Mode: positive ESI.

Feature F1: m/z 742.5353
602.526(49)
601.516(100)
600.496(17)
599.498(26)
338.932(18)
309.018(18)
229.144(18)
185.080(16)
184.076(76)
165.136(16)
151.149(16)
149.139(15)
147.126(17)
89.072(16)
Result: Tentative composition C41H77NO8P+. Confidence 0.86. RT = 9.3 min.
Peaks:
- 602.526 = C35H73NO4P+ (loss of C6H4O4)
- 601.516 = C39H69O4+ (loss of C2H8NO4P)
- 229.144 = C12H21O4+
- 184.076 = C12H10NO+
- 151.149 = C11H19+

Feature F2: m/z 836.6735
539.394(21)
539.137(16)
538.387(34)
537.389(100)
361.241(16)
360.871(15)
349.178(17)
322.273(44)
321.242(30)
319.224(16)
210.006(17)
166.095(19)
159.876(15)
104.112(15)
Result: Tentative composition C53H90NO6+. A better scan would help confirm this. RT = 7.0 min

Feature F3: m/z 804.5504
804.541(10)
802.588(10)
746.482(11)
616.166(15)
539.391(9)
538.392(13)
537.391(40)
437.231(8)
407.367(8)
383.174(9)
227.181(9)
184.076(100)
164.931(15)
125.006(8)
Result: Tentative composition C46H79NO8P+. Confidence 0.58. RT = 7.7 min.
Peaks:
- 184.076 = C12H10NO+

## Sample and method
Organism: Mus musculus
Mass spectrometer: maXis
Sample metadata: method: extraction methanol-water (1:1); C18 positive ESI; genotype: germ free; extract: methanol-water (1:1); health: healthy; sex: female
Title: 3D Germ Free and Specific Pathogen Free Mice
Keywords: mouse
